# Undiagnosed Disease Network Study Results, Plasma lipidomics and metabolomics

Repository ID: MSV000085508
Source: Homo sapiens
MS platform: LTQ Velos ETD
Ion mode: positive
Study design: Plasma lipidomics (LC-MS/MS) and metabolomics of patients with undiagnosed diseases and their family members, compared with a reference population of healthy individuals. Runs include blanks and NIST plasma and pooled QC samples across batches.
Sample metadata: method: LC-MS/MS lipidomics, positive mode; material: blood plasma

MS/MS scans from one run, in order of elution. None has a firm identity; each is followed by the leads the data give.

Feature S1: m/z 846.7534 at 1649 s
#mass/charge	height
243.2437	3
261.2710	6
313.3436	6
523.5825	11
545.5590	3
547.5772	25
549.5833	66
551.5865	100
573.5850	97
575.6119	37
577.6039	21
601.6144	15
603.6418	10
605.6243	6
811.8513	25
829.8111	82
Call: The ion is C53H100NO6+. This scan alone may not settle the call.

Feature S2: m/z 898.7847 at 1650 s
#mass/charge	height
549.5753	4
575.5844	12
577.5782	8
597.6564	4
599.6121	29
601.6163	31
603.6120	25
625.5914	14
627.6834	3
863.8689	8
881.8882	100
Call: The ion is C57H104NO6+. This scan alone may not settle the call.

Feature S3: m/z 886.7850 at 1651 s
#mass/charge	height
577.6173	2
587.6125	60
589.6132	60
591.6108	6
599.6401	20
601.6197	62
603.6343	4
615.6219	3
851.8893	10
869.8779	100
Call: Tentative composition C56H104NO6+.

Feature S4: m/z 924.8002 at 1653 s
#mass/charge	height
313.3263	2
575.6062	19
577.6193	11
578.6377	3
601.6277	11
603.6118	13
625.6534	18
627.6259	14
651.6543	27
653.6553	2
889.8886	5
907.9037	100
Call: The ion is C59H106NO6+. This scan alone may not settle the call.

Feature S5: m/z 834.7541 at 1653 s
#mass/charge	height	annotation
535.5773	32
537.5497	100
547.5367	12
549.5233	22	C36H69O3+
551.5519	2
561.5630	71	C38H73O2+
563.5894	31
575.5782	61	C39H75O2+
577.5787	14
589.5897	14
591.6219	2
603.7007	2
799.8501	3
817.1154	2
817.8604	16
Call: Tentative composition C52H100NO6+.

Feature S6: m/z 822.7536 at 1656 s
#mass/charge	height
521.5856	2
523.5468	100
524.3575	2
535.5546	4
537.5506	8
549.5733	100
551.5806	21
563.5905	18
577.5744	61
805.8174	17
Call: The ion is C51H100NO6+. This scan alone may not settle the call.

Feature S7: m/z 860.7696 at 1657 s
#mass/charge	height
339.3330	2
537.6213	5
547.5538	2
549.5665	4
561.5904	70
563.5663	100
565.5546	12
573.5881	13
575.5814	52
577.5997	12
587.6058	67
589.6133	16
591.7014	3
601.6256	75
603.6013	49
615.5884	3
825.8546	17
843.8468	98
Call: Tentative composition C54H102NO6+.

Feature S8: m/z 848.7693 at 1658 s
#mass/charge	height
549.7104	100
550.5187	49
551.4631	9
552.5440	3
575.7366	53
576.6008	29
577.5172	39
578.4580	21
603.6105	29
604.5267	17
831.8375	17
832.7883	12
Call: The ion is C53H102NO6+.

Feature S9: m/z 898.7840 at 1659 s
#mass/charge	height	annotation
269.2602	3
287.2956	6	C18H39O2+
575.6345	6
577.5729	100	C42H73+
599.5510	15
625.5868	21
863.8575	3
881.8190	56
Call: Tentative composition C57H104NO6+.

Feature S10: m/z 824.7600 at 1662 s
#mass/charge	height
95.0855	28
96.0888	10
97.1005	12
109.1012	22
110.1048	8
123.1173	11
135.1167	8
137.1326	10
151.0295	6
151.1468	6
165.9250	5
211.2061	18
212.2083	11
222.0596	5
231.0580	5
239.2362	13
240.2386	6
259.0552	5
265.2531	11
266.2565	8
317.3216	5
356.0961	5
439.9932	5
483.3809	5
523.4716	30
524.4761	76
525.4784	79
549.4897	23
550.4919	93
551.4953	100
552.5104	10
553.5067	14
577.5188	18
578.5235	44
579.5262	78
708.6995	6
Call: Tentative composition C51H100NO6+. What was isolated is the M+2 isotope of that ion.

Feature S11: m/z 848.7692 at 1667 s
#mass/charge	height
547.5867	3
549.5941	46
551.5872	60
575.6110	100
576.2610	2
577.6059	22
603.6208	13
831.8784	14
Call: The ion is C53H102NO6+. This scan alone may not settle the call.

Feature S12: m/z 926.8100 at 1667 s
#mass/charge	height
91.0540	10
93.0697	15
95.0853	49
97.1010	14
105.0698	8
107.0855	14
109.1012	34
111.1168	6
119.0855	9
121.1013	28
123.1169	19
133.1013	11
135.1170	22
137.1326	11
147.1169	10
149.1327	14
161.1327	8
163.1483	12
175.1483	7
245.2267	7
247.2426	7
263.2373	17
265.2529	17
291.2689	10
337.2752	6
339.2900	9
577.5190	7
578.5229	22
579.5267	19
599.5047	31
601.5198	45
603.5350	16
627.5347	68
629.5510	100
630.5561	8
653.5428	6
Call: Tentative composition C59H106NO6+.

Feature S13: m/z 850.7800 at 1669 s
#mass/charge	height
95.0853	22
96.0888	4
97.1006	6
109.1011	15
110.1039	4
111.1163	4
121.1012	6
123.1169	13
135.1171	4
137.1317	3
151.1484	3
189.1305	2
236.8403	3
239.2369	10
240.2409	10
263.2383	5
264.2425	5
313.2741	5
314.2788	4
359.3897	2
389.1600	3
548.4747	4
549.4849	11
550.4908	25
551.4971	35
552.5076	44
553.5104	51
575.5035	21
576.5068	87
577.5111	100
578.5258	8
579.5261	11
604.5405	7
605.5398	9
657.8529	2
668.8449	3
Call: Tentative composition C53H102NO6+. What was isolated is the M+2 isotope of that ion.

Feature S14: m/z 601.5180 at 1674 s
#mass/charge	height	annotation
91.0540	6	C7H7+
93.0697	15	C7H9+
95.0853	54	C7H11+
97.0646	3	C6H9O+
97.1010	17	C7H13+
105.0699	5	C8H9+
107.0855	15	C8H11+
109.1012	39	C8H13+
111.0805	4	C7H11O+
111.1168	9	C8H15+
119.0855	6	C9H11+
121.1012	32	C9H13+
123.1169	20	C9H15+
125.0962	3	C8H13O+
133.1013	9	C10H13+
135.1170	27	C10H15+
137.1327	11	C10H17+
139.1117	3	C9H15O+
147.1169	8	C11H15+
149.1326	17	C11H17+
151.1482	7	C11H19+
153.1276	4	C10H17O+
161.1327	7	C12H17+
163.1483	10	C12H19+
165.1639	4	C12H21+
175.1481	8	C13H19+
177.1639	4	C13H21+
189.1639	3	C14H21+
245.2267	8	C18H29+
247.2424	8	C18H31+
263.2372	17	C18H31O+
265.2527	15	C18H33O+
339.2892	6	C21H39O3+
527.4830	5	C36H63O2+
545.4937	9	C36H65O3+
601.5196	100	C39H69O4+ (precursor)
Call: Tentative composition C39H69O4+.

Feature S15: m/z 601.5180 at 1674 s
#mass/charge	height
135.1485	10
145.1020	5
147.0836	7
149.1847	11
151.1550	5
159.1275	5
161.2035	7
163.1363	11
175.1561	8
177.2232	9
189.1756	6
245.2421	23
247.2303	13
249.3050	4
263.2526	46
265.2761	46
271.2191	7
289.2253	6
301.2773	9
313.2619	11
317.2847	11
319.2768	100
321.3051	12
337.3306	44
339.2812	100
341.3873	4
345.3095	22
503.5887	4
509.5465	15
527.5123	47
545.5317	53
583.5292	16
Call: Tentative composition C39H69O4+.

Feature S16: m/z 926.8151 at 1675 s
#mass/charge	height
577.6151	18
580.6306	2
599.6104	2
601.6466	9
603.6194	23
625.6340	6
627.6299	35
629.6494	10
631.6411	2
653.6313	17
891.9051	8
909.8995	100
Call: The ion is C59H108NO6+. This scan alone may not settle the call.
